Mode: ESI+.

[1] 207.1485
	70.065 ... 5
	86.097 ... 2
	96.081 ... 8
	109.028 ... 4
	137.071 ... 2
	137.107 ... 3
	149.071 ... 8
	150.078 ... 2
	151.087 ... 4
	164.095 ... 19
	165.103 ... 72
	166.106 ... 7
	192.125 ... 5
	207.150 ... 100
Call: Ion formula probably C12H19N2O+. Estimated probability 0.54. Eluted at 15.2 min.
Ranked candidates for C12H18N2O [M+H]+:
- 6-[(E)-but-2-en-2-yl]-3-(2-methylpropyl)-1H-pyrazin-2-one, CC=C(C)c1cnc(CC(C)C)c(=O)[nH]1, p=11%
- something else, p=89%

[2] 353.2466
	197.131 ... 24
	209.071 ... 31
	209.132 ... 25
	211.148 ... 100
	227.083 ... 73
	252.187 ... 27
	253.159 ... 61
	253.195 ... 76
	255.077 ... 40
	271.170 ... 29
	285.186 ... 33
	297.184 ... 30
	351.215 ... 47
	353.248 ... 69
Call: Ion formula probably C24H33O2+. This ion alone may not settle the call. Estimated probability 0.70. Eluted at 15.2 min.

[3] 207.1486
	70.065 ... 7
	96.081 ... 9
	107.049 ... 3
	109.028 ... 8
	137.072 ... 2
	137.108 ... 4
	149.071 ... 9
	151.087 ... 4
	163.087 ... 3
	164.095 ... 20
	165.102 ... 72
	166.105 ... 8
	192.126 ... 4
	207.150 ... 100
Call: Main product ions: 165.102 C9H13N2O+, 151.087 C8H11N2O+, 149.071 C8H9N2O+, 137.108 C8H13N2+, 96.081 C6H10N+, 70.065 C4H8N+. Ion formula probably C12H19N2O+. Estimated probability 0.54. Eluted at 15.2 min.
Ranked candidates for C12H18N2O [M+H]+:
- 6-[(E)-but-2-en-2-yl]-3-(2-methylpropyl)-1H-pyrazin-2-one, CC=C(C)c1cnc(CC(C)C)c(=O)[nH]1, p=11%
- something else, p=89%

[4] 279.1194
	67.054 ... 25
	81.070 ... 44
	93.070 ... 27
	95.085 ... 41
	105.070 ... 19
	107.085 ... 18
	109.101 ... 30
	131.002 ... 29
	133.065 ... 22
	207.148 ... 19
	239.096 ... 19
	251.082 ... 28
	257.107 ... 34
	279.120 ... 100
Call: By mass alone: 109.101 C8H13+, 93.070 C7H9+, 81.070 C6H9+. Eluted at 15.3 min.

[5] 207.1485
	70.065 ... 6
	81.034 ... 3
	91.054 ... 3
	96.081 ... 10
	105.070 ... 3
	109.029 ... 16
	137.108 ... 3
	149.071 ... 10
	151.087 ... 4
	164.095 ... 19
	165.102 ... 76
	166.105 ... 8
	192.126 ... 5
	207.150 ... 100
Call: Assigned ions: 165.102 C9H13N2O+, 149.071 C8H9N2O+, 96.081 C6H10N+. Ion formula probably C12H19N2O+. Estimated probability 0.54. Eluted at 15.3 min.
Ranked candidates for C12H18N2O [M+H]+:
- 6-[(E)-but-2-en-2-yl]-3-(2-methylpropyl)-1H-pyrazin-2-one, CC=C(C)c1cnc(CC(C)C)c(=O)[nH]1, p=11%
- something else, p=89%

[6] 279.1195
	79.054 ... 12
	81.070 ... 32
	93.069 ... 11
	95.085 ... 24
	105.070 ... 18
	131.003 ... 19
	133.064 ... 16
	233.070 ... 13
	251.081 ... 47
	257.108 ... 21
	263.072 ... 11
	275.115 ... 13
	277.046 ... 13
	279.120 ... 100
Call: By mass alone: 105.070 C8H9+, 95.085 C7H11+, 81.070 C6H9+. Eluted at 15.3 min.

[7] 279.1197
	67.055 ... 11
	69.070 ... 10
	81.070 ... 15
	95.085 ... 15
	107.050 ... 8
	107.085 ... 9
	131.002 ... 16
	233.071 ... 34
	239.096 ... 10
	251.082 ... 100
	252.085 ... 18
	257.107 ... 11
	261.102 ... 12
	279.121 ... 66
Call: By mass alone: 95.085 C7H11+, 81.070 C6H9+, 67.055 C5H7+. Eluted at 15.3 min.

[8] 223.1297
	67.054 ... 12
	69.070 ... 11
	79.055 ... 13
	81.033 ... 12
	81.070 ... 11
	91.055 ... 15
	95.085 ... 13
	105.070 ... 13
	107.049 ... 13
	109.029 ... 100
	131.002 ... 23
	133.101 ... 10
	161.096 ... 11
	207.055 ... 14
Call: Ion formula C11H20NaO3+; adduct and structure open. This ion alone may not settle the call. Eluted at 15.3 min.

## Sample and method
Mass spectrometer: maXis
Preparation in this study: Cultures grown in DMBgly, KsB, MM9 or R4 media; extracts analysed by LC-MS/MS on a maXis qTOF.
Sample: medium: KsB; run type: medium control
Dataset: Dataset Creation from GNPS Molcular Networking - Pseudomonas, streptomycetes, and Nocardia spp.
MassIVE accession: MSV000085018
